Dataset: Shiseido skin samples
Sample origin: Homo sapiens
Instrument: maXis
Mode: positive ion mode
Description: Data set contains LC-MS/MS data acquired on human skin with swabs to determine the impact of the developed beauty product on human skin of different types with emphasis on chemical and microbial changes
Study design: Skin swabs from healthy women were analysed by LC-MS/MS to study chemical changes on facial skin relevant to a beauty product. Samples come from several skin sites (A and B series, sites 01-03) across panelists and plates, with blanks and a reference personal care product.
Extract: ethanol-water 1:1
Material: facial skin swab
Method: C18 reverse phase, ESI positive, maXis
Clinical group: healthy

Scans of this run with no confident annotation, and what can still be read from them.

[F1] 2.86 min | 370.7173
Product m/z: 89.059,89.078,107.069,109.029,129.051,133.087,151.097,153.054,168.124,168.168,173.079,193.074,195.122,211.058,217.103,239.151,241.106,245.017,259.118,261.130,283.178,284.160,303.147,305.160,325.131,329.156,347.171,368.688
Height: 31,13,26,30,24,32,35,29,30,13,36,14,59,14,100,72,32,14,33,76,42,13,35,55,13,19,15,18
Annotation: Small ions: 107.069 C4H11O3+, 89.059 C4H9O2+.

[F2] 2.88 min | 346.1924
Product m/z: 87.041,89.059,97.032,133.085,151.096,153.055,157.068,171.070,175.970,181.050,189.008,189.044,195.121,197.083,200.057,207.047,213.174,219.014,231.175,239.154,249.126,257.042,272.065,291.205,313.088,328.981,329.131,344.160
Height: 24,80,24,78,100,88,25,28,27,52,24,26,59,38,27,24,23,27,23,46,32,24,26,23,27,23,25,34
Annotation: Small ions: 89.059 C4H9O2+.

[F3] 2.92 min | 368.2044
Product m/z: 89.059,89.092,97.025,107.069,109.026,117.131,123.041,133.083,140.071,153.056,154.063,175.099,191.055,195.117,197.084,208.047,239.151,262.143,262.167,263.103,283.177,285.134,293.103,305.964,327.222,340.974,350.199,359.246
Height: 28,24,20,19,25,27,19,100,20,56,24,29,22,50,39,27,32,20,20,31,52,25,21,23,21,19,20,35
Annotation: Small ions: 107.069 C4H11O3+, 89.059 C4H9O2+.

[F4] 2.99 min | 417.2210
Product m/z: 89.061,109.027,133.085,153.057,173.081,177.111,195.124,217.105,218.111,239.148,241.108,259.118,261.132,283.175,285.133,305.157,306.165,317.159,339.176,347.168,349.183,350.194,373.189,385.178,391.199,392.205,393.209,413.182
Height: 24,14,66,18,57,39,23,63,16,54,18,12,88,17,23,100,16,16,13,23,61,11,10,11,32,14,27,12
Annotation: Losses from the precursor: C6H6 to 339.176. Small ions: 89.061 C4H9O2+.

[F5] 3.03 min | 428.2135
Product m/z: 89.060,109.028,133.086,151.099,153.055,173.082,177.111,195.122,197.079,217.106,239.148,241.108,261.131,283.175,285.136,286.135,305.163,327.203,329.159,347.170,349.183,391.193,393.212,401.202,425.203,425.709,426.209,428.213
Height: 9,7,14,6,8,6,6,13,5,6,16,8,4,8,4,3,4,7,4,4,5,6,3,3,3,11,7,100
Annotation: Losses from the precursor: HCN to 401.202. Small ions: 89.060 C4H9O2+. Candidate ion formulas, none certain: C17H34NO11+ (80% of fragment height).

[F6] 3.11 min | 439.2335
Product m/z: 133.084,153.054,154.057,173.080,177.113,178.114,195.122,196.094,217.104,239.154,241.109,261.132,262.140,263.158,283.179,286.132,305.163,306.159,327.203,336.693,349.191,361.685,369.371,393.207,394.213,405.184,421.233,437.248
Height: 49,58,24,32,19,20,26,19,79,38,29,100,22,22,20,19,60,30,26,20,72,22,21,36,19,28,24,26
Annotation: Losses from the precursor: CH3NO to 394.213.

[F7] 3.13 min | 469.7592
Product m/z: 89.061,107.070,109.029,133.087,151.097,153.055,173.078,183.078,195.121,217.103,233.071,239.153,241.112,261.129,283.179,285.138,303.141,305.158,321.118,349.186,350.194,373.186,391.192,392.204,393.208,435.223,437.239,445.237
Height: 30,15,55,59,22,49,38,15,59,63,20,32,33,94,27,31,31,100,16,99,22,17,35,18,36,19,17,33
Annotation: Small ions: 107.070 C4H11O3+, 89.061 C4H9O2+.

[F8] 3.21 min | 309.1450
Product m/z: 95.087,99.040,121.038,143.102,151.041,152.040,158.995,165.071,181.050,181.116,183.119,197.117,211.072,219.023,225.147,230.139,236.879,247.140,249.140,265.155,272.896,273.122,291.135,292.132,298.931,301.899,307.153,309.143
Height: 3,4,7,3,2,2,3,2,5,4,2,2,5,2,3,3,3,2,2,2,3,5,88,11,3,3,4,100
ion: -,-,C6H5N2O+,-,-,-,-,-,C9H9O4+,-,-,-,C9H11N2O4+,-,-,-,-,-,-,-,-,C15H17N2O3+,C15H19N2O4+,-,-,-,-,C15H21N2O5+ precursor
Annotation: C15H21N2O5+; most likely C15H20N2O5 as [M+H]+. No structure assigned. Estimated probability 0.80.

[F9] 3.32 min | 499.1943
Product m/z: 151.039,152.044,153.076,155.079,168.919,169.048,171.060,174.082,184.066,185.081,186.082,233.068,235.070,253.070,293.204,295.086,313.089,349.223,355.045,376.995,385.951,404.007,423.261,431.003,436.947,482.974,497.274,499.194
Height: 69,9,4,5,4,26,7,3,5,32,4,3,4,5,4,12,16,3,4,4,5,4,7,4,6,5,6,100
ion: C8H7O3+,-,C5H13O5+,-,-,C6H10NaO4+,-,-,-,-,-,C9H13O7+,-,-,-,-,-,-,C16H12NaO8+,-,-,-,-,-,-,-,-,C25H32NaO9+ precursor
Annotation: Ion formula probably C25H32NaO9+. Another ion of the same compound would help confirm this. Estimated probability 0.71.

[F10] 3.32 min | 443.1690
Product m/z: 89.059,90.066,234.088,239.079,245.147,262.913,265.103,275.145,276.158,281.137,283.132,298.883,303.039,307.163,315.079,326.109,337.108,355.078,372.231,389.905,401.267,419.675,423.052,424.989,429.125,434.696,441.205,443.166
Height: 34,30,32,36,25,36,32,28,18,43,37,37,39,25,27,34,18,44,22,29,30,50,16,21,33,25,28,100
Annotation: Ion formula probably C22H28NaO8+. A better scan would help confirm this. Much of the strong signal is not assigned to this ion.

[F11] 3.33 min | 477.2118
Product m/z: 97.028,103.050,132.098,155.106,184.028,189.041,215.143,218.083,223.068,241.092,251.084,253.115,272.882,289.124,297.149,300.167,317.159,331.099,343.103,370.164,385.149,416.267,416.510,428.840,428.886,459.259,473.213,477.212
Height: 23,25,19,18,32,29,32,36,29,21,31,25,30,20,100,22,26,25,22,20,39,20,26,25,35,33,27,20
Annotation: Ion formula probably C25H33O9+. A better scan would help confirm this.

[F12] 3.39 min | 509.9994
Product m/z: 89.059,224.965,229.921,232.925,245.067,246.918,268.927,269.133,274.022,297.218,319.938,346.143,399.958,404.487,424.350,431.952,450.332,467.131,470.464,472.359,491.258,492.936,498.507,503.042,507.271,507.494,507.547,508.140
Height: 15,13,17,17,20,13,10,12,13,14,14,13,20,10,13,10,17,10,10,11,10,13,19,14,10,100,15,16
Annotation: Losses from the precursor: C6H6 to 431.952. Small ions: 89.059 C4H9O2+.

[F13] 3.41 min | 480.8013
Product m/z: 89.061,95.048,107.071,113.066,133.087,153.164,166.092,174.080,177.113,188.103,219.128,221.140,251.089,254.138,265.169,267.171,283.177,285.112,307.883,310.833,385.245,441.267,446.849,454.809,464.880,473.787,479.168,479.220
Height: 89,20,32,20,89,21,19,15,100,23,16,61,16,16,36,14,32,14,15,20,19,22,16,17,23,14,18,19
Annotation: Small ions: 153.164 C11H21+, 89.061 C4H9O2+.

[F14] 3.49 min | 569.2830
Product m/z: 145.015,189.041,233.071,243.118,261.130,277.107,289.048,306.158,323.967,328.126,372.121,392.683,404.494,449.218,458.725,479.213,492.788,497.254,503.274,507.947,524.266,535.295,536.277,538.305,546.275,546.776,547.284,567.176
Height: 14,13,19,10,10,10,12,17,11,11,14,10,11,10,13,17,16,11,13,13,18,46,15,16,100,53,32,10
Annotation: Losses from the precursor: H2S to 535.295, CH3NO to 524.266.

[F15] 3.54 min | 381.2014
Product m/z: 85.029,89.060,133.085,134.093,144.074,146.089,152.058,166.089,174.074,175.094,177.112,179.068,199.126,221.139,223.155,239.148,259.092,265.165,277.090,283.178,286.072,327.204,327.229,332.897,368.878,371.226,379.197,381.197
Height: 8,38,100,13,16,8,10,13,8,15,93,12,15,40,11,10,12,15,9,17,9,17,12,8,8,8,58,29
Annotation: Small ions: 89.060 C4H9O2+, 85.029 C4H5O2+.

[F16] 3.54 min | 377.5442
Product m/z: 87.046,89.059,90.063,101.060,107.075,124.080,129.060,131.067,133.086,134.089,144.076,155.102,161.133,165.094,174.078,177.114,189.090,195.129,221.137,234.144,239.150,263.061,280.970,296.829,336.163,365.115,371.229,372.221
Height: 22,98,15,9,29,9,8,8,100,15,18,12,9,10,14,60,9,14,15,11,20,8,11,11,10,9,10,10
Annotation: Small ions: 89.059 C4H9O2+, 87.046 C4H7O2+.

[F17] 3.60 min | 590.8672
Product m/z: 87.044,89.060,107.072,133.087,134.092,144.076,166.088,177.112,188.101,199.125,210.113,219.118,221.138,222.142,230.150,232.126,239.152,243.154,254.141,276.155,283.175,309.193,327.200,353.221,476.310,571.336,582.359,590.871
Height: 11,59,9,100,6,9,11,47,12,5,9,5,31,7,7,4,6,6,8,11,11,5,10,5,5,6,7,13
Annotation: Small ions: 89.060 C4H9O2+, 87.044 C4H7O2+.

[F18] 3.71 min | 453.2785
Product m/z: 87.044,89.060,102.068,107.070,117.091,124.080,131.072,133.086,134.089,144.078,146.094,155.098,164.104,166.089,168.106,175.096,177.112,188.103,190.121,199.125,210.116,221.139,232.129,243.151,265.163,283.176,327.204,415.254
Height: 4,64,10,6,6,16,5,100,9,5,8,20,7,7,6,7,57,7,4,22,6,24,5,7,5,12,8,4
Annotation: Small ions: 107.070 C4H11O3+, 89.060 C4H9O2+.

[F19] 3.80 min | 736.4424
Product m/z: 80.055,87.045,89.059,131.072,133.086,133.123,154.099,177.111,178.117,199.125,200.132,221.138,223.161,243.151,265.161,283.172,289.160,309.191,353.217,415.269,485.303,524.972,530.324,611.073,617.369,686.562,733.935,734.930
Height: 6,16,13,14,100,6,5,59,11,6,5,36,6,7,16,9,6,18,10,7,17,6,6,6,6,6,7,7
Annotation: Small ions: 133.123 C7H17O2+, 89.059 C4H9O2+, 87.045 C4H7O2+. Candidate ion formulas, none certain: C36H67NO12P+ (86% of fragment height).
